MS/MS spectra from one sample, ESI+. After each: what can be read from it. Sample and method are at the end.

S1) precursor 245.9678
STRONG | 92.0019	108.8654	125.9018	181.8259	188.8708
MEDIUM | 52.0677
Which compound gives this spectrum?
Likely inorganic or metal-containing ion. Eluted at 9.3 min. Collision energy 53.

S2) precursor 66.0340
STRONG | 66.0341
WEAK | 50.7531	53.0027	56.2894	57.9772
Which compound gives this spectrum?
Tentative composition C4H4N+. This ion alone may not settle the call. Eluted at 10.9 min. Collision energy 53.

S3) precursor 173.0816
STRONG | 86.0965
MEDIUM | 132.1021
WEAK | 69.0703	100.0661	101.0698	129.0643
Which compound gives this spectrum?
Unassigned. Eluted at 10.0 min. Collision energy 53.

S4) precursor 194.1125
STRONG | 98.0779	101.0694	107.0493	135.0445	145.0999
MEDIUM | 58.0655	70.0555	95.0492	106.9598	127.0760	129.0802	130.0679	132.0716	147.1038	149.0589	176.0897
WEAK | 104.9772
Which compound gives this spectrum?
No annotation. Eluted at 9.9 min. Collision energy 53.

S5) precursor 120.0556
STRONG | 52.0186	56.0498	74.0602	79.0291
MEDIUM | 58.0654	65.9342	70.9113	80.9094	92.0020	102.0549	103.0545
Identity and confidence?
Ion formula C6H6N3+; adduct and structure open. A better scan would help confirm this. The spectrum may be mixed. Eluted at 10.7 min. Collision energy 53.

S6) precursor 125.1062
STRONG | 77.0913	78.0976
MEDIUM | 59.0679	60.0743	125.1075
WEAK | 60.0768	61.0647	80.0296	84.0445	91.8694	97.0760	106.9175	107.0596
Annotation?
Unknown. Eluted at 9.6 min. Collision energy 53.

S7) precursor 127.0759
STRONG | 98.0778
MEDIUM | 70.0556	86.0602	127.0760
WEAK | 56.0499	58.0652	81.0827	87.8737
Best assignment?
No annotation. Eluted at 9.9 min. Collision energy 53.

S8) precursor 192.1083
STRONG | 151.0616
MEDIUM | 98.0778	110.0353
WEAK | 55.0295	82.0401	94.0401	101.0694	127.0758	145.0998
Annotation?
Not annotated. Eluted at 10.6 min. Collision energy 53.

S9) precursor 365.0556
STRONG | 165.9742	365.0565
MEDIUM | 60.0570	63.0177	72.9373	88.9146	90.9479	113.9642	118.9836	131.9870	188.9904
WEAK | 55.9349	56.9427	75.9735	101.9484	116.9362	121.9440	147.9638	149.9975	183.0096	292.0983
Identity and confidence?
Likely inorganic or metal-containing ion. Eluted at 9.2 min. Collision energy 53.

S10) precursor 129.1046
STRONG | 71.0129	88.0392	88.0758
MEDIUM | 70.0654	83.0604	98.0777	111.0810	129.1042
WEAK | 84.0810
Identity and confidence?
Unknown. Eluted at 9.1 min. Collision energy 53.

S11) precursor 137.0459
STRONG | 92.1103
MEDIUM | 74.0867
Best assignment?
Tentative composition C5H5N4O+. Much of the strong signal is not assigned to this ion. The spectrum may be mixed. Eluted at 8.8 min. Collision energy 53.

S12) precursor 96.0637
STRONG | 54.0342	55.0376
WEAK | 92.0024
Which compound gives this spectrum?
Ion formula C5H7N2+; adduct and structure open. What was isolated is the M+1 isotope of that ion. Eluted at 11.3 min. Collision energy 53.

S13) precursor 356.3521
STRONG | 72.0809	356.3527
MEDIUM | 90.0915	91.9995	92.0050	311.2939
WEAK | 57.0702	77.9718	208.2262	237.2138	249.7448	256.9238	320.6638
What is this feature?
Losses from the precursor: C2H7N to 311.2939. Tentative composition C22H46NO2+. This spectrum alone may not be enough to confirm it. Eluted at 11.4 min. Collision energy 53.
Possible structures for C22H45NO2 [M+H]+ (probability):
  2-(dimethylamino)ethyl octadecanoate, CCCCCCCCCCCCCCCCCC(=O)OCCN(C)C 0.12
  other 0.88

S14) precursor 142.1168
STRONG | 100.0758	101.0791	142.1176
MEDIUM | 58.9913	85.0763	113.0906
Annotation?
Ion formula C6H13N4+; adduct and structure open. What was isolated is the M+1 isotope of that ion. The spectrum may be mixed. Eluted at 9.5 min. Collision energy 53.

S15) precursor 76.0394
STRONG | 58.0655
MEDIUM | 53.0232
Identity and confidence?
Tentative composition C2H6NO2+. Much of the strong signal is not assigned to this ion. Eluted at 10.7 min. Collision energy 53.

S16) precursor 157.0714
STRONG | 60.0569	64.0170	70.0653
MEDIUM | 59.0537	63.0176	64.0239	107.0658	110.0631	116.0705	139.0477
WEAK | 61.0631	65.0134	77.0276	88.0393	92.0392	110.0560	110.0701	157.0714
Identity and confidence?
Unassigned. Eluted at 9.2 min. Collision energy 53.

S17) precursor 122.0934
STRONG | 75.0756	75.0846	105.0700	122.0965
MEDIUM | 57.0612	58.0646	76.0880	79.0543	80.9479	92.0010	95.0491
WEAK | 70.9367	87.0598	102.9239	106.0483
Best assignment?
No annotation. The spectrum may be mixed. Eluted at 9.6 min. Collision energy 53.

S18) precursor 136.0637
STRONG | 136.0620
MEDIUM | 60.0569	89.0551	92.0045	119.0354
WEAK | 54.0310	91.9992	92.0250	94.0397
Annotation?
Not annotated. The spectrum may be mixed. Eluted at 11.5 min. Collision energy 53.

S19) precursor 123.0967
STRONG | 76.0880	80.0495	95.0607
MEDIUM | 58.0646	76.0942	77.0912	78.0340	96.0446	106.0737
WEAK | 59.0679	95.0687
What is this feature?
Not annotated. The spectrum may be mixed. Eluted at 10.0 min. Collision energy 53.

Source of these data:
Instrument: Thermo Q Exactive Orbitrap
Run type: blank
Title: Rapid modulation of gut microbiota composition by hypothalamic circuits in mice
